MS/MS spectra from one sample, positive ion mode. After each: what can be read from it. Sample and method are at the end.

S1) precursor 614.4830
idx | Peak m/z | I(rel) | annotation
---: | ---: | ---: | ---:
1 | 89.0610 | 0.05 | C4H9O2+
2 | 133.0862 | 0.13 | C6H13O3+
3 | 177.1123 | 0.08 | C8H17O4+
4 | 221.1385 | 0.03 | C10H21O5+
5 | 265.1657 | 0.01 | 
6 | 309.1917 | 0.01 | 
7 | 327.2029 | 0.02 | C14H31O8+
8 | 371.2263 | 0.03 | C16H35O9+
9 | 415.2546 | 0.50 | C18H39O10+
10 | 597.4567 | 0.07 | C31H65O10+
11 | 612.5247 | 0.01 | 
12 | 614.4835 | 1.00 | C31H68NO10+ (precursor)
Ion C31H68NO10+, likely [M+NH4]+ of C31H64O10; structure open. Observed at 109 s.
Ranked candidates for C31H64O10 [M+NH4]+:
CCCCCCCCCCCCCOCCOCCOCCOCCOCCOCCOCCOCCOCCO (0.05)
CCCCCCCC(CCCCC)OCCOCCOCCOCCOCCOCCOCCOCCOCCO (0.05)
CCCCCCCCCCCC(C)OCCOCCOCCOCCOCCOCCOCCOCCOCCO (in silico) (0.03)
not listed (0.87)

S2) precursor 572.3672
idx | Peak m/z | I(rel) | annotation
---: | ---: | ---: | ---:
1 | 89.0600 | 0.02 | 
2 | 90.0642 | 0.01 | 
3 | 104.1072 | 0.03 | C5H14NO+
4 | 124.9999 | 0.01 | C2H6O4P+
5 | 133.0859 | 0.04 | 
6 | 134.0896 | 0.01 | 
7 | 135.0900 | 0.01 | 
8 | 177.1124 | 0.02 | 
9 | 178.1153 | 0.01 | 
10 | 179.1190 | 0.01 | 
11 | 184.0725 | 0.13 | C5H15NO4P+
12 | 329.2071 | 0.01 | C14H34O6P+
13 | 371.2269 | 0.05 | 
14 | 372.2306 | 0.10 | C19H35NO4P+
15 | 373.2346 | 0.11 | C16H38O7P+
16 | 512.2876 | 0.01 | 
17 | 513.2879 | 0.03 | 
18 | 554.3633 | 0.06 | C30H53NO6P+
19 | 555.4359 | 0.03 | 
20 | 570.5549 | 0.01 | 
21 | 572.3699 | 1.00 | C30H55NO7P+ (precursor)
Ion C30H55NO7P+, likely [M+H]+ of C30H54NO7P; structure open. Observed at 111 s.

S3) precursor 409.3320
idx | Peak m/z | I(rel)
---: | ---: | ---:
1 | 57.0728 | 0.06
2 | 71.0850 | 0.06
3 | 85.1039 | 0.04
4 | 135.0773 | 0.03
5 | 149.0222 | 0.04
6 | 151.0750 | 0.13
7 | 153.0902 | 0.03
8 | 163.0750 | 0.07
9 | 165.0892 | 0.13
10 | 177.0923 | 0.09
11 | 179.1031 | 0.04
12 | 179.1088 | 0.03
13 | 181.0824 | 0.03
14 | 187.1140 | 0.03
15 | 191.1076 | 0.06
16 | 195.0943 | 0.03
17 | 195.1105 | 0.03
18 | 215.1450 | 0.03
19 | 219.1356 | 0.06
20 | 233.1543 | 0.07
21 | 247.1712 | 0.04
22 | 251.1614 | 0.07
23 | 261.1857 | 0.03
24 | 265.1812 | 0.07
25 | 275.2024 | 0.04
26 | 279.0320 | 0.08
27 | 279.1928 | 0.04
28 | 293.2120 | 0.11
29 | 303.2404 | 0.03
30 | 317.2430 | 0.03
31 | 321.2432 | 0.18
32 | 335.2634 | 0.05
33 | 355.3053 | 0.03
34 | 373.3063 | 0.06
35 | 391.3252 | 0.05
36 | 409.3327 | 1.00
Small ions: 71.0850 C5H11+. Observed at 115 s.

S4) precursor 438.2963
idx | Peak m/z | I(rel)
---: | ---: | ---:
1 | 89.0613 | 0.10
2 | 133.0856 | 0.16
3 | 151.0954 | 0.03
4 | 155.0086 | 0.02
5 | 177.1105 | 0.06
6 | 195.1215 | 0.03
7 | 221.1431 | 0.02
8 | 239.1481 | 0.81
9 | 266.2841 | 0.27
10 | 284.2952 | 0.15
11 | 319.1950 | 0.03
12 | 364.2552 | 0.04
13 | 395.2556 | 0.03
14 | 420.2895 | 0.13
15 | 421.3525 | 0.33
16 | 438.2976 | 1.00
Ion formula probably C21H45NO6P+. Observed at 115 s.

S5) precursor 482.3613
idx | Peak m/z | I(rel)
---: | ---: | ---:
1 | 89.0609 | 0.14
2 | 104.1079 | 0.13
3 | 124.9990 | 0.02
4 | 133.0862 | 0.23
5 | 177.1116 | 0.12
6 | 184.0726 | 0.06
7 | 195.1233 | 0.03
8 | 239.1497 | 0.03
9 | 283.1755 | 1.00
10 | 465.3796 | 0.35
Ion formula probably C24H53NO6P+. Observed at 115 s.

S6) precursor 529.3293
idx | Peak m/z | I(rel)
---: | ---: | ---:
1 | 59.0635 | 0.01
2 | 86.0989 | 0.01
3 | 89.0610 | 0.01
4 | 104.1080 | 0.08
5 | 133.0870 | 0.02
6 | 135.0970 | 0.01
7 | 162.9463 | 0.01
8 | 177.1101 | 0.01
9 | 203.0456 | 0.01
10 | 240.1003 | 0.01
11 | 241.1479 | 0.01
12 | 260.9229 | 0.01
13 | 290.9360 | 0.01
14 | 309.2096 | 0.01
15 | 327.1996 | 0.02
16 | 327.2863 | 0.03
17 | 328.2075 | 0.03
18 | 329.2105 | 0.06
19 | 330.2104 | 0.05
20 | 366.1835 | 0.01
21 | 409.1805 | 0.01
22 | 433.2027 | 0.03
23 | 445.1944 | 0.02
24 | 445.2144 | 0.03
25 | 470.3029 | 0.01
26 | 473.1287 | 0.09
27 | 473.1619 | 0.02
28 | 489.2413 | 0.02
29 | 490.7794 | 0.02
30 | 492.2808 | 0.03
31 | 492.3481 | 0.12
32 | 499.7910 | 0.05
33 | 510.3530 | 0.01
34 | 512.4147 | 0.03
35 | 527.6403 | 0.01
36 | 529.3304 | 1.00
Ion formula probably C26H51NaO7P+. This ion alone may not settle the call. Observed at 116 s.

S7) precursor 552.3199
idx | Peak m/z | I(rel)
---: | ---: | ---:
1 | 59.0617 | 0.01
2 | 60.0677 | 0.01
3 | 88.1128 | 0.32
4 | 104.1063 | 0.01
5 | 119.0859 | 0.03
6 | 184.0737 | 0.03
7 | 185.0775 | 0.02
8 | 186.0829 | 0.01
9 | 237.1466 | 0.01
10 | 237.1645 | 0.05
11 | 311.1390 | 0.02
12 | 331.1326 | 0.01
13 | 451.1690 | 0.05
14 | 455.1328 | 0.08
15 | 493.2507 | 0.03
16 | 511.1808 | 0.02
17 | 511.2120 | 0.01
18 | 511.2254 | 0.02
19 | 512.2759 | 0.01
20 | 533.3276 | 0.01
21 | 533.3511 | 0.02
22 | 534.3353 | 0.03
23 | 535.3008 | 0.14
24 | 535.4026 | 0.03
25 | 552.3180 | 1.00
Small ions: 119.0859 C9H11+, 88.1128 C5H14N+. Observed at 116 s.

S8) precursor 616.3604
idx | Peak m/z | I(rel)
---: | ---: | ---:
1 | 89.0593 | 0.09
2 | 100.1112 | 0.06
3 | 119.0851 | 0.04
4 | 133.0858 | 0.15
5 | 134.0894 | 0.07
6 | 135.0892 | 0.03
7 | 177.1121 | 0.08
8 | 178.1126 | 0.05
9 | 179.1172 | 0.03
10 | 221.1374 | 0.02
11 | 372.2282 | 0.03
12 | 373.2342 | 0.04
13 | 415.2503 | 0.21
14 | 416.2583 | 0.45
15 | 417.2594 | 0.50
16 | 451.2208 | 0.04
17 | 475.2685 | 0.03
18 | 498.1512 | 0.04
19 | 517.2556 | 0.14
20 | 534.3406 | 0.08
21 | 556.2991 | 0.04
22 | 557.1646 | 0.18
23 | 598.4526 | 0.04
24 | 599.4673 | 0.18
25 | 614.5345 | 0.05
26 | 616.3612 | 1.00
Small ions: 100.1112 C6H14N+, 89.0593 C4H9O2+. Observed at 117 s.

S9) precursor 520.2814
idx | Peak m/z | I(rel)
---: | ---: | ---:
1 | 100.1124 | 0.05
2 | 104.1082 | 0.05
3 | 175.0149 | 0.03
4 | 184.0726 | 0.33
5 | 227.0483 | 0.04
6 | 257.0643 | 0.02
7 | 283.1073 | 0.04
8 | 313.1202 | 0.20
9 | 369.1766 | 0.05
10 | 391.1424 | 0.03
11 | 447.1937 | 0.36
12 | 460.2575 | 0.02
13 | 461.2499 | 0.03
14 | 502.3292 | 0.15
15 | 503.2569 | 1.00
Candidate ion formulas, none certain: C27H42N3O5S+ (88% of fragment height). Precursor loses NH3 to 503.2569. Small ions: 104.1082 C5H14NO+. Observed at 121 s.

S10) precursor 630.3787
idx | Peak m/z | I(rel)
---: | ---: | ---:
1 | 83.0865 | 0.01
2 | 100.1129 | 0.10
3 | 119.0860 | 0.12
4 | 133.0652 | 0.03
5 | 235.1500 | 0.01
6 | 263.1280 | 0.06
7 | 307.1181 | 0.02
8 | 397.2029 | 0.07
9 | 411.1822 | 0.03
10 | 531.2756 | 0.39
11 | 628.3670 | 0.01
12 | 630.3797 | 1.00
Candidate ion formulas, none certain: C39H52NO6+ (97% of fragment height). Small ions: 119.0860 C9H11+, 100.1129 C6H14N+. Observed at 121 s.

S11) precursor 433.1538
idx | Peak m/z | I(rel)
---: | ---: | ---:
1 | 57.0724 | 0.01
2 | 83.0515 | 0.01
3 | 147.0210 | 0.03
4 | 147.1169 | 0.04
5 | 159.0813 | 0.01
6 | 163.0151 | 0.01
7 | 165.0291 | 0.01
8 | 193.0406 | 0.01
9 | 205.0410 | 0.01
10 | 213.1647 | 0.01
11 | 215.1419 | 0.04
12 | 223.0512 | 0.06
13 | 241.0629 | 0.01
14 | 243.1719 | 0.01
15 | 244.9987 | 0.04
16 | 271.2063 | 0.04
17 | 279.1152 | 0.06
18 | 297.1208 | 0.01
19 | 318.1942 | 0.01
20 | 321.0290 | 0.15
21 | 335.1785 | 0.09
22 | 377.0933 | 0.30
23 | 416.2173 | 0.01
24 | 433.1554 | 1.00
Precursor loses C4H8 to 377.0933, H3PO4 to 335.1785. Small ions: 147.1169 C11H15+. Observed at 122 s.

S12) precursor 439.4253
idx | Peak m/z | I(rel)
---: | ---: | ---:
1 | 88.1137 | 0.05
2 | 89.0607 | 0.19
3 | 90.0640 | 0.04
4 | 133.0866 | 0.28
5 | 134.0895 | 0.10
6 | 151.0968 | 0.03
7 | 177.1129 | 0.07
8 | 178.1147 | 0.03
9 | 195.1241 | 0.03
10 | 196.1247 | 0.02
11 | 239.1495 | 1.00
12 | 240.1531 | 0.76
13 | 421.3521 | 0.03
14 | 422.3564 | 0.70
Small ions: 133.0866 C6H13O3+, 89.0607 C4H9O2+. Observed at 123 s.

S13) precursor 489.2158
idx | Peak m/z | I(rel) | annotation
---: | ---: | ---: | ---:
1 | 147.0203 | 0.15 | C5H8O3P+
2 | 175.0152 | 0.04 | 
3 | 241.0641 | 0.03 | 
4 | 321.0281 | 0.46 | C11H15O7P2+
5 | 377.0916 | 1.00 | C15H23O7P2+
6 | 433.1543 | 0.55 | C19H31O7P2+
7 | 489.2173 | 0.71 | C23H39O7P2+ (precursor)
Ion formula probably C23H39O7P2+. This ion alone may not settle the call. Observed at 123 s.

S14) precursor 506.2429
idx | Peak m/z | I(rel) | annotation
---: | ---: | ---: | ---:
1 | 147.0206 | 0.10 | C5H8O3P+
2 | 175.0157 | 0.02 | 
3 | 241.0621 | 0.02 | 
4 | 321.0291 | 0.38 | C11H15O7P2+
5 | 335.1770 | 0.03 | 
6 | 377.0917 | 1.00 | C15H23O7P2+
7 | 433.1547 | 0.68 | C19H31O7P2+
8 | 489.2168 | 0.88 | C23H39O7P2+
9 | 506.2435 | 0.26 | C23H42NO7P2+ (precursor)
Ion C23H42NO7P2+, likely [M+NH4]+ of C23H38O7P2; structure open. Observed at 123 s.
Ranked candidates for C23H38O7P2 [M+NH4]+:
CC(C)(C)c1cc(C(C)(C)C)c(OP2OCC3(CO2)COP(=O)(O)OC3)c(C(C)(C)C)c1 (in silico) (0.18)
not listed (0.82)

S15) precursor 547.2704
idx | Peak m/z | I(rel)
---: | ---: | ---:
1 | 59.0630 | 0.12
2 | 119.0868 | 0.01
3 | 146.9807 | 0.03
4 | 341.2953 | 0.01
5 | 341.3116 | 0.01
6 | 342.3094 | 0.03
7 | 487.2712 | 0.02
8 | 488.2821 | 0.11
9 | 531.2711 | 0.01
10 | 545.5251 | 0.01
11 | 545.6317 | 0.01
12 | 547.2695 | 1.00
Ion formula probably C25H45N2O7P2+. This ion alone may not settle the call. Observed at 123 s.

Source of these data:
Organism: Rattus norvegicus
Time: 14 week of age
Strain: low capacity runner (LCR)
Treatment: untrained control
Sex: Male
Method: RP LC-QTOF
Material: plasma
Study: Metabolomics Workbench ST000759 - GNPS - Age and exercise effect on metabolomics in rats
Tags: Metabolomics Workbench, ST000759, MS analysis
Accession: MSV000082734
